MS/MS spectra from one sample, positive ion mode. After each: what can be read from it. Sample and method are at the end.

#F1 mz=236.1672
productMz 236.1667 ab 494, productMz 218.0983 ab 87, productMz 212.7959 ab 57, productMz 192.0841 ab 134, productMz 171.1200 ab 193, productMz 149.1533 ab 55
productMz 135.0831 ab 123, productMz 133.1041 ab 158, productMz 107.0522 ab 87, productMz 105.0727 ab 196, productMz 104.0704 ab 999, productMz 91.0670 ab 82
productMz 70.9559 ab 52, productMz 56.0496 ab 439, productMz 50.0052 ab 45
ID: Ranked ion formulas (unconfirmed): C11H26NO2S+ 0.80. Top candidate: [M+H]+ of C11H25NO2S. If C11H26NO2S+: fragments: 171.1200 C10H19S+, 135.0831 C6H15OS+, 133.1041 C7H17S+, 107.0522 C4H11OS+, 104.0704 C4H10NO2+, 56.0496 C3H6N+. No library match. tR 285 s.

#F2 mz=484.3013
productMz 484.3013 ab 999 label C24H42N3O7+ (precursor), productMz 438.2963 ab 84 label C23H40N3O5+ (loss of CH2O2), productMz 156.0766 ab 233 label C6H10N3O2+, productMz 150.0571 ab 38, productMz 112.0868 ab 50 label C5H10N3+, productMz 110.0712 ab 868 label C5H8N3+
productMz 109.1013 ab 36 label C8H13+, productMz 107.0491 ab 39 label C7H7O+, productMz 105.0698 ab 38 label C8H9+, productMz 104.0527 ab 35, productMz 95.0850 ab 32, productMz 95.0602 ab 101 label C5H7N2+
productMz 93.0697 ab 36 label C7H9+, productMz 93.0446 ab 58 label C5H5N2+, productMz 83.0602 ab 85 label C4H7N2+, productMz 81.0697 ab 39 label C6H9+, productMz 81.0333 ab 35 label C5H5O+, productMz 70.0650 ab 44 label C4H8N+
productMz 69.0697 ab 44 label C5H9+, productMz 67.0541 ab 64 label C5H7+, productMz 56.0497 ab 34, productMz 55.0544 ab 70 label C4H7+
ID: C24H42N3O7+; most likely C24H41N3O7 as [M+H]+. No structure assigned. This scan alone may not settle the call. Confidence 0.76. tR 281 s.

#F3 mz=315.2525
productMz 259.1892 ab 340 label C14H27O4+ (*OC(=O)CCCCCCCCC(=O)OCCCC), productMz 203.1274 ab 999 label C10H19O4+, productMz 149.0959 ab 135 label C10H13O+, productMz 149.0594 ab 173, productMz 139.1115 ab 482 label C9H15O+, productMz 131.0854 ab 91 label C10H11+
productMz 127.0945 ab 137, productMz 126.0913 ab 192, productMz 121.1012 ab 530 label C9H13+, productMz 107.0853 ab 138 label C8H11+, productMz 107.0489 ab 120 label C7H7O+, productMz 97.1009 ab 194 label C7H13+
productMz 97.0645 ab 143 label C6H9O+, productMz 95.0855 ab 178 label C7H11+, productMz 93.0696 ab 260 label C7H9+, productMz 83.0854 ab 135 label C6H11+, productMz 81.0697 ab 315 label C6H9+, productMz 79.0542 ab 138 label C6H7+
productMz 70.0649 ab 91, productMz 69.0698 ab 414 label C5H9+, productMz 67.0542 ab 167 label C5H7+, productMz 55.0544 ab 210 label C4H7+
ID: Likely Dibutyl sebacate, CCCCOC(=O)CCCCCCCCC(=O)OCCCC (C18H34O4, [M+H]+). Class: Fatty Acyls. Confidence 0.88. tR 282 s.
Structure candidates for C18H34O4 [M+H]+, most likely first: Dibutyl sebacate, CCCCOC(=O)CCCCCCCCC(=O)OCCCC (0.88); not listed (0.12)

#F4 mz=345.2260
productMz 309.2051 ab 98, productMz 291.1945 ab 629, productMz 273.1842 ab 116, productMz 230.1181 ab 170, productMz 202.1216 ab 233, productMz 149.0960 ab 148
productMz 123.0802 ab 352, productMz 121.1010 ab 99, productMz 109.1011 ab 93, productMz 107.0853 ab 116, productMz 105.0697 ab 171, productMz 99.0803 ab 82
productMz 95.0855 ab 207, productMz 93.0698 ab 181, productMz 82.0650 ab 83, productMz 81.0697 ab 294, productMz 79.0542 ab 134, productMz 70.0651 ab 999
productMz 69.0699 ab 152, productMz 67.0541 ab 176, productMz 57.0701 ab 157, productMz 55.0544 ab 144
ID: Precursor loses 3 H2O to 291.1945. Fragments with one fitting formula: 149.0960 C10H13O+, 123.0802 C8H11O+, 121.1010 C9H13+, 109.1011 C8H13+, 107.0853 C8H11+, 105.0697 C8H9+, 99.0803 C6H11O+, 95.0855 C7H11+, 93.0698 C7H9+, 82.0650 C5H8N+, 81.0697 C6H9+, 79.0542 C6H7+, 70.0651 C4H8N+, 69.0699 C5H9+, 67.0541 C5H7+, 57.0701 C4H9+, 55.0544 C4H7+. Possible markers: 70.0651 (proline immonium). No formula scored well. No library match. tR 301 s.

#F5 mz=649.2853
productMz 617.2594 ab 999 label C33H37N4O8+ (loss of CH4O), productMz 478.1984 ab 74, productMz 477.1828 ab 115, productMz 476.1795 ab 180 label C26H26N3O6+, productMz 436.1837 ab 92, productMz 418.1748 ab 207 label C24H24N3O4+
productMz 417.1671 ab 181, productMz 416.1615 ab 69, productMz 386.1488 ab 77 label C23H20N3O3+, productMz 376.1678 ab 81, productMz 313.1189 ab 86 label C17H17N2O4+, productMz 305.1490 ab 554 label C16H21N2O4+
productMz 287.1378 ab 187 label C16H19N2O3+, productMz 279.1106 ab 73, productMz 245.1284 ab 95 label C14H17N2O2+, productMz 227.1179 ab 107 label C14H15N2O+, productMz 204.0653 ab 146 label C11H10NO3+, productMz 174.0548 ab 121 label C10H8NO2+
productMz 172.0390 ab 116 label C10H6NO2+, productMz 146.0600 ab 87 label C9H8NO+, productMz 140.0700 ab 170 label C7H10NO2+, productMz 122.0597 ab 177 label C7H8NO+
ID: Best ion formula, uncertain: C34H41N4O9+. Confidence 0.71. tR 286 s.

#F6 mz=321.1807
productMz 321.1801 ab 225 label C17H25N2O4+ (precursor), productMz 303.1695 ab 429 label C17H23N2O3+ (loss of H2O), productMz 300.7794 ab 157, productMz 300.2766 ab 396, productMz 293.1860 ab 146 label C16H25N2O3+ (loss of CO), productMz 275.1757 ab 237 label C16H23N2O2+ (loss of CH2O2)
productMz 196.0967 ab 348 label C10H14NO3+, productMz 178.0860 ab 445 label C10H12NO2+, productMz 168.1017 ab 651 label C9H14NO2+, productMz 150.0911 ab 867 label C9H12NO+, productMz 140.1431 ab 180 label C9H18N+, productMz 136.0755 ab 510 label C8H10NO+
productMz 126.0912 ab 377 label C7H12NO+, productMz 108.0806 ab 999 label C7H10N+, productMz 107.0852 ab 94 label C8H11+, productMz 95.0854 ab 106 label C7H11+, productMz 95.0489 ab 93 label C6H7O+, productMz 93.0697 ab 100 label C7H9+
productMz 83.0853 ab 410 label C6H11+, productMz 81.0698 ab 175 label C6H9+, productMz 58.0653 ab 772 label C3H8N+, productMz 55.0544 ab 340 label C4H7+
ID: C17H25N2O4+; most likely C17H24N2O4 as [M+H]+. No structure assigned. This scan alone may not settle the call. Confidence 0.78. tR 292 s.

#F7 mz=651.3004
productMz 651.2969 ab 161 label C34H43N4O9+ (precursor), productMz 619.2750 ab 999 label C33H39N4O8+ (loss of CH4O), productMz 601.2658 ab 128 label C33H37N4O7+ (loss of CH6O2), productMz 510.2232 ab 291 label C27H32N3O7+, productMz 478.1964 ab 450 label C26H28N3O6+, productMz 385.1389 ab 234 label C20H21N2O6+
productMz 371.1591 ab 151 label C20H23N2O5+, productMz 369.1428 ab 129 label C20H21N2O5+, productMz 339.1339 ab 347 label C19H19N2O4+, productMz 338.1240 ab 183 label C16H20NO7+, productMz 337.1175 ab 489 label C19H17N2O4+, productMz 313.1176 ab 119 label C17H17N2O4+
productMz 310.1308 ab 130 label C18H18N2O3+•, productMz 309.1230 ab 327 label C18H17N2O3+, productMz 297.1239 ab 296 label C17H17N2O3+, productMz 279.1118 ab 522 label C17H15N2O2+, productMz 265.1324 ab 170 label C17H17N2O+, productMz 251.1176 ab 113 label C16H15N2O+
productMz 166.0861 ab 393 label C9H12NO2+, productMz 164.0704 ab 111 label C9H10NO2+, productMz 140.0706 ab 225 label C7H10NO2+, productMz 136.0757 ab 134 label C8H10NO+
ID: C34H43N4O9+; most likely C34H42N4O9 as [M+H]+. No structure assigned. Class: Tetrapyrroles and derivatives. Confidence 0.81. tR 288 s.
Structure candidates for C34H42N4O9 [M+H]+, most likely first: COC(=O)C1C(=O)c2c([nH]c(CC3NC(=O)C(C)=C3CCO)c2C)C1c1[nH]c(CC2NC(=O)C(CCO)=C2C)c(C)c1CCC(=O)O (in silico) (0.06); COC(=O)C1C(=O)c2c([nH]c(Cc3[nH]c(C=O)c(C)c3CCO)c2C)C1c1[nH]c(CC2NC(=O)C(CO)C2C)c(C)c1CCC(=O)O (in silico) (0.04); not listed (0.90)

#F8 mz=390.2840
productMz 390.2841 ab 289 label C20H40NO6+ (precursor), productMz 276.1797 ab 85 label C13H26NO5+, productMz 204.1592 ab 115 label C10H22NO3+, productMz 104.0704 ab 999 label C4H10NO2+, productMz 95.0852 ab 21, productMz 86.0599 ab 464 label C4H8NO+
productMz 81.0697 ab 23, productMz 74.0598 ab 25, productMz 67.0543 ab 26, productMz 58.0652 ab 128 label C3H8N+
ID: Best ion formula, uncertain: C20H40NO6+. This scan alone may not settle the call. Confidence 0.70. tR 292 s.

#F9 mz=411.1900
productMz 411.1908 ab 70 label C23H27N2O5+ (precursor), productMz 309.1326 ab 24, productMz 265.1544 ab 211 label C14H21N2O3+, productMz 248.1277 ab 22, productMz 235.1437 ab 287 label C13H19N2O2+ (*NCCCCNC(=O)C=Cc1ccc(O)cc1), productMz 218.1170 ab 43 label C13H16NO2+ (*CCCCNC(=O)C=Cc1ccc(O)cc1)
productMz 177.0544 ab 999 label C10H9O3+ feruloyl acylium, productMz 149.0595 ab 63 label C9H9O2+, productMz 147.0439 ab 559 label C9H7O2+ coumaroyl acylium, productMz 145.0283 ab 565 label C9H5O2+, productMz 119.0491 ab 122 label C8H7O+ (*C=Cc1ccc(O)cc1), productMz 117.0333 ab 176 label C8H5O+
productMz 107.0855 ab 20, productMz 93.0698 ab 22, productMz 91.0664 ab 24, productMz 89.1072 ab 42 label C4H13N2+, productMz 89.0384 ab 47 label C7H5+, productMz 72.0807 ab 59 label C4H10N+
productMz 67.0544 ab 24
ID: Likely COc1cc(C=CC(=O)NCCCCNC(=O)C=Cc2ccc(O)cc2)ccc1O (C23H26N2O5, [M+H]+). Confidence 0.73. tR 288 s.
Structure candidates for C23H26N2O5 [M+H]+, most likely first: COc1cc(C=CC(=O)NCCCCNC(=O)C=Cc2ccc(O)cc2)ccc1O (0.73); Coumaroyl feruloylputrescine, COc1cc(C=CC(=O)N(CCCCN)C(=O)C=Cc2ccc(O)cc2)ccc1O (0.04); not listed (0.23)

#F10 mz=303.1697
productMz 303.1691 ab 80 label C17H23N2O3+ (precursor), productMz 285.1226 ab 170, productMz 257.1278 ab 422 label C15H17N2O2+ (loss of C2H6O), productMz 243.1120 ab 41 label C14H15N2O2+ (loss of C3H8O), productMz 229.1332 ab 148 label C14H17N2O+ (loss of C3H6O2), productMz 228.0875 ab 20
productMz 212.1054 ab 24, productMz 180.1017 ab 999 label C10H14NO2+, productMz 138.0911 ab 93 label C8H12NO+, productMz 136.1119 ab 23, productMz 124.0756 ab 351 label C7H10NO+, productMz 121.0882 ab 69
productMz 120.0807 ab 98 label C8H10N+, productMz 110.0963 ab 21, productMz 96.0806 ab 78 label C6H10N+, productMz 95.0854 ab 31, productMz 95.0490 ab 61 label C6H7O+, productMz 93.0698 ab 21
productMz 81.0698 ab 43 label C6H9+, productMz 79.0541 ab 35, productMz 67.0541 ab 22
ID: Best ion formula, uncertain: C17H23N2O3+. Possibly formed in the source. Confidence 0.75. tR 289 s.

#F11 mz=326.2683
productMz 326.2705 ab 153 label C19H36NO3+ (precursor), productMz 308.2578 ab 999 label C19H34NO2+ (loss of H2O), productMz 290.2479 ab 109 label C19H32NO+ (loss of 2 H2O), productMz 112.0756 ab 115 label C6H10NO+, productMz 110.0599 ab 83 label C6H8NO+, productMz 107.0853 ab 115 label C8H11+
productMz 105.0698 ab 103 label C8H9+, productMz 97.1010 ab 131 label C7H13+, productMz 95.0853 ab 141 label C7H11+, productMz 95.0489 ab 106 label C6H7O+, productMz 94.0651 ab 147 label C6H8N+, productMz 93.0697 ab 172 label C7H9+
productMz 83.0853 ab 120 label C6H11+, productMz 82.0650 ab 710 label C5H8N+, productMz 81.0697 ab 195 label C6H9+, productMz 80.0493 ab 84 label C5H6N+, productMz 79.0540 ab 104 label C6H7+, productMz 69.0697 ab 190 label C5H9+
productMz 67.0543 ab 171 label C5H7+, productMz 60.0445 ab 126 label C2H6NO+, productMz 57.0701 ab 78 label C4H9+, productMz 55.0544 ab 177 label C4H7+
ID: Tentatively the lipid SPB 19:3;O3 (C19H35NO3, [M+H]+). Confidence 0.75. tR 295 s.

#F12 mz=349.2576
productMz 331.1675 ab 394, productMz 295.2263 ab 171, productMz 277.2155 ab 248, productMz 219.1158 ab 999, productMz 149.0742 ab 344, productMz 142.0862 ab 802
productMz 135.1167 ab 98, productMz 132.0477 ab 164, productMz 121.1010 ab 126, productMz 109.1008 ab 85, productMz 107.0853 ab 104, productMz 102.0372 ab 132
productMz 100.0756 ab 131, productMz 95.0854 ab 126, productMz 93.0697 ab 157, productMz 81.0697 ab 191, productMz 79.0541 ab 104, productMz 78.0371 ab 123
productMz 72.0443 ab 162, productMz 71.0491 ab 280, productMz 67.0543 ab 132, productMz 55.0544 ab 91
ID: C18H37O6+; most likely C18H36O6 as [M+H]+. No structure assigned. Much of the strong signal is not assigned to this ion. tR 287 s.

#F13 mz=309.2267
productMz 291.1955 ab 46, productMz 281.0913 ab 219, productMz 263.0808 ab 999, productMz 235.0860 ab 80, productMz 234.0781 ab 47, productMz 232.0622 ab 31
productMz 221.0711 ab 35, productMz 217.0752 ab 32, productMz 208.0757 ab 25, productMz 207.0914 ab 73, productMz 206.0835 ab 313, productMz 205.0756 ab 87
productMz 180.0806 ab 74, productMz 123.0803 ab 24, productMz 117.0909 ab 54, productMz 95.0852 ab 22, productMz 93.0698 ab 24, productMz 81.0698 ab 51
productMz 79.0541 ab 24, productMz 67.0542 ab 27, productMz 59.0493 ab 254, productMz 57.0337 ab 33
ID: Best ion formula, uncertain: C15H33O6+. Much of the strong signal is not assigned to this ion. tR 297 s.

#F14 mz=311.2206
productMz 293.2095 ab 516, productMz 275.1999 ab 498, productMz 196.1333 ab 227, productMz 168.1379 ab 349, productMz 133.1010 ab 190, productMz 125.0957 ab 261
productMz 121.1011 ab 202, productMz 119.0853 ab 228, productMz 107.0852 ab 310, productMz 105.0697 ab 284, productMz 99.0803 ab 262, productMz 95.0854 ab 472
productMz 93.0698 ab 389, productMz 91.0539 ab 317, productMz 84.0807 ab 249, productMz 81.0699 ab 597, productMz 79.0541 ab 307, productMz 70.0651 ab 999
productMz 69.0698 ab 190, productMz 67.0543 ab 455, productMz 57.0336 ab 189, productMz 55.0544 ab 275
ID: Precursor loses H2O to 293.2095, 2 H2O to 275.1999. Fragments with one fitting formula: 133.1010 C10H13+, 125.0957 C8H13O+, 121.1011 C9H13+, 119.0853 C9H11+, 107.0852 C8H11+, 105.0697 C8H9+, 99.0803 C6H11O+, 95.0854 C7H11+, 93.0698 C7H9+, 91.0539 C7H7+, 84.0807 C5H10N+, 81.0699 C6H9+, 79.0541 C6H7+, 70.0651 C4H8N+, 69.0698 C5H9+, 67.0543 C5H7+, 57.0336 C3H5O+, 55.0544 C4H7+. Possible markers: 91.0539 (benzyl or tropylium), 84.0807 (lysine or pipecolate immonium), 70.0651 (proline immonium). No formula scored well. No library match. tR 302 s.

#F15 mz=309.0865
productMz 309.0863 ab 875 label C17H13N2O4+ (precursor), productMz 291.1946 ab 42, productMz 281.0913 ab 238 label C16H13N2O3+ (loss of CO), productMz 263.0808 ab 999 label C16H11N2O2+ (loss of CH2O2), productMz 235.0861 ab 72 label C15H11N2O+ (loss of C2H2O3), productMz 234.0781 ab 40
productMz 232.0629 ab 25, productMz 221.0701 ab 31, productMz 217.0756 ab 41 label C15H9N2+ (loss of C2H4O4), productMz 207.0910 ab 74 label C14H11N2+, productMz 206.0835 ab 310 label C14H10N2+•, productMz 205.0756 ab 89 label C14H9N2+
productMz 180.0806 ab 67 label C13H10N+, productMz 123.0804 ab 29, productMz 117.0908 ab 42, productMz 95.0853 ab 25, productMz 93.0697 ab 32, productMz 81.0697 ab 54
productMz 79.0540 ab 25, productMz 67.0541 ab 25, productMz 59.0493 ab 239, productMz 57.0336 ab 29
ID: Likely Flazin, O=C(O)c1cc2c([nH]c3ccccc32)c(-c2ccc(CO)o2)n1 (C17H12N2O4, [M+H]+). Class: Harmala alkaloids. Confidence 0.72. tR 297 s.
Structure candidates for C17H12N2O4 [M+H]+, most likely first: Flazin, O=C(O)c1cc2c([nH]c3ccccc32)c(-c2ccc(CO)o2)n1 (0.72); not listed (0.28)

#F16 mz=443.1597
productMz 359.1029 ab 135 label C11H24N2O7PS+ (loss of C5H8O), productMz 345.1835 ab 999 label C16H29N2O4S+ (loss of H3PO4), productMz 266.1574 ab 224 label C15H24NOS+, productMz 265.1537 ab 154 label C14H21N2O3+, productMz 261.1261 ab 364 label C11H21N2O3S+, productMz 184.0968 ab 87 label C9H14NO3+
productMz 179.0594 ab 125, productMz 178.0577 ab 543, productMz 177.0544 ab 956 label C10H9O3+, productMz 159.0587 ab 189 label C6H11N2OS+, productMz 146.0316 ab 308, productMz 145.0282 ab 575 label C9H5O2+
productMz 142.0860 ab 195 label C7H12NO2+, productMz 132.0476 ab 140 label C5H10NOS+, productMz 118.0368 ab 100, productMz 117.0333 ab 232 label C8H5O+, productMz 114.0373 ab 79 label C5H8NS+, productMz 99.0551 ab 122 label C4H7N2O+
productMz 88.0215 ab 105 label C3H6NS+, productMz 85.0647 ab 196 label C5H9O+, productMz 72.0442 ab 84 label C3H6NO+, productMz 57.0700 ab 290 label C4H9+
ID: C16H32N2O8PS+; most likely C16H31N2O8PS as [M+H]+. No structure assigned. Class: Carboxylic acids and derivatives. This scan alone may not settle the call. Confidence 0.88. tR 287 s.

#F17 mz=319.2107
productMz 301.1548 ab 231, productMz 273.1585 ab 247, productMz 265.1797 ab 191 label C16H25O3+ (loss of 3 H2O), productMz 247.1689 ab 327 label C16H23O2+ (loss of H8O4), productMz 237.1839 ab 381 label C15H25O2+ (loss of CH6O4), productMz 201.1633 ab 186 label C15H21+
productMz 194.0810 ab 531, productMz 166.0861 ab 867, productMz 148.0756 ab 999, productMz 145.1011 ab 210 label C11H13+, productMz 134.0597 ab 203, productMz 121.1011 ab 227 label C9H13+
productMz 119.0854 ab 182 label C9H11+, productMz 109.1012 ab 360 label C8H13+, productMz 107.0854 ab 225 label C8H11+, productMz 105.0697 ab 256 label C8H9+, productMz 95.0854 ab 552 label C7H11+, productMz 93.0699 ab 319 label C7H9+
productMz 81.0698 ab 644 label C6H9+, productMz 79.0540 ab 195 label C6H7+, productMz 67.0542 ab 390 label C5H7+, productMz 55.0544 ab 171 label C4H7+
ID: C16H31O6+; most likely C16H30O6 as [M+H]+. No structure assigned. Confidence 0.90. tR 292 s.

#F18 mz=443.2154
productMz 359.1025 ab 143, productMz 345.1833 ab 999, productMz 267.1694 ab 204 label C14H23N2O3+, productMz 261.1261 ab 341 label C19H17O+, productMz 250.1438 ab 64 label C14H20NO3+, productMz 243.1154 ab 66 label C19H15+
productMz 184.0964 ab 98 label C9H14NO3+, productMz 177.0544 ab 538 label C10H9O3+, productMz 159.0584 ab 202, productMz 145.0282 ab 320 label C9H5O2+, productMz 142.0861 ab 169 label C7H12NO2+, productMz 137.0596 ab 60 label C8H9O2+
productMz 132.0475 ab 89, productMz 124.0757 ab 69 label C7H10NO+, productMz 117.0332 ab 119 label C8H5O+, productMz 114.0370 ab 77, productMz 99.0550 ab 111 label C4H7N2O+, productMz 88.0215 ab 79
productMz 85.0646 ab 144 label C5H9O+, productMz 72.0805 ab 61 label C4H10N+, productMz 72.0442 ab 76 label C3H6NO+, productMz 57.0700 ab 387 label C4H9+
ID: The ion is C24H31N2O6+. Confidence 1.00. tR 284 s.

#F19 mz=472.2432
productMz 472.2418 ab 90 label C25H34N3O6+ (precursor), productMz 347.1593 ab 270 label C18H23N2O5+, productMz 303.1696 ab 245 label C17H23N2O3+, productMz 194.0631 ab 21, productMz 180.1016 ab 999 label C10H14NO2+, productMz 168.0654 ab 62 label C8H10NO3+
productMz 138.0911 ab 67 label C8H12NO+, productMz 136.1117 ab 25, productMz 124.0755 ab 129 label C7H10NO+, productMz 121.0883 ab 27, productMz 120.0807 ab 41 label C8H10N+, productMz 108.0442 ab 70 label C6H6NO+
ID: Best ion formula, uncertain: C25H34N3O6+. This ion alone may not settle the call. Confidence 0.81. tR 292 s.

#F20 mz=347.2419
productMz 311.2203 ab 248 label C18H31O4+ (loss of 2 H2O), productMz 293.2105 ab 999 label C18H29O3+ (loss of 3 H2O), productMz 275.1997 ab 999 label C18H27O2+ (loss of H8O4), productMz 180.1018 ab 375, productMz 147.1168 ab 286 label C11H15+, productMz 131.0854 ab 329 label C10H11+
productMz 123.0802 ab 423 label C8H11O+, productMz 121.1010 ab 329 label C9H13+, productMz 109.1011 ab 293 label C8H13+, productMz 109.0647 ab 609 label C7H9O+, productMz 107.0855 ab 359 label C8H11+, productMz 105.0697 ab 477 label C8H9+
productMz 99.0804 ab 359 label C6H11O+, productMz 95.0855 ab 619 label C7H11+, productMz 93.0699 ab 555 label C7H9+, productMz 81.0698 ab 628 label C6H9+, productMz 79.0540 ab 522 label C6H7+, productMz 71.0490 ab 519 label C4H7O+
productMz 69.0699 ab 466 label C5H9+, productMz 67.0542 ab 518 label C5H7+, productMz 57.0336 ab 316 label C3H5O+, productMz 55.0543 ab 382 label C4H7+
ID: Tentatively the lipid FA 18:1;O4 (C18H34O6, [M+H]+). Confidence 0.67. tR 293 s.

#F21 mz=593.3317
productMz 593.3320 ab 920 label C33H45N4O6+ (precursor), productMz 469.2563 ab 82, productMz 468.2479 ab 134 label C26H34N3O5+, productMz 344.1720 ab 999 label C19H24N2O4+•, productMz 343.1642 ab 521 label C19H23N2O4+, productMz 325.1539 ab 21
productMz 285.1591 ab 276 label C17H21N2O2+, productMz 283.1429 ab 46 label C17H19N2O2+, productMz 271.1437 ab 77 label C16H19N2O2+, productMz 270.1352 ab 53, productMz 269.1276 ab 39, productMz 225.1381 ab 71 label C15H17N2+
productMz 212.1303 ab 66, productMz 211.1226 ab 85 label C14H15N2+, productMz 180.1015 ab 40, productMz 164.0703 ab 103 label C9H10NO2+, productMz 136.0755 ab 72 label C8H10NO+, productMz 121.0882 ab 26
productMz 83.0853 ab 26
ID: C33H45N4O6+; most likely C33H44N4O6 as [M+H]+. No structure assigned. Confidence 0.74. tR 287 s.
Structure candidates for C33H44N4O6 [M+H]+, most likely first: CCC1=C(C)C(CC2=NC(=Cc3[nH]c(CC4NC(=O)C(C)C4CC)c(C)c3CCC(=O)O)C(CCC(=O)O)=C2C)NC1=O (in silico) (0.17); not listed (0.83)

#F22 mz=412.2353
productMz 295.2264 ab 335, productMz 279.2317 ab 840, productMz 277.2154 ab 999, productMz 189.1118 ab 942 label C9H17O4+, productMz 177.0541 ab 233 label C10H9O3+, productMz 147.0439 ab 158 label C9H7O2+
productMz 135.1166 ab 152 label C10H15+, productMz 133.1010 ab 140 label C10H13+, productMz 125.0959 ab 519 label C8H13O+, productMz 109.1012 ab 245 label C8H13+, productMz 107.0853 ab 290 label C8H11+, productMz 105.0698 ab 159 label C8H9+
productMz 97.1010 ab 596 label C7H13+, productMz 95.0854 ab 625 label C7H11+, productMz 93.0699 ab 307 label C7H9+, productMz 83.0855 ab 362 label C6H11+, productMz 81.0698 ab 821 label C6H9+, productMz 79.0541 ab 196 label C6H7+
productMz 71.0855 ab 151 label C5H11+, productMz 69.0699 ab 235 label C5H9+, productMz 67.0542 ab 850 label C5H7+, productMz 55.0545 ab 458 label C4H7+
ID: C18H38NO7S+; most likely C18H34O7S as [M+NH4]+. No structure assigned. Confidence 0.84. tR 299 s.

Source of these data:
Species: Mus musculus
Mass spectrometer: Q Exactive
Study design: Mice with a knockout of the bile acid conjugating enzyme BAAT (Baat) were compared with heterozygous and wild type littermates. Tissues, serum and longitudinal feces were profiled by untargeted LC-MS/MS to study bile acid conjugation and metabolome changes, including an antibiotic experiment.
Material: feces
Extract: 70% methanol
Genotype: heterozygous Baat knockout
Project: BAAT knockout mouse metabolome
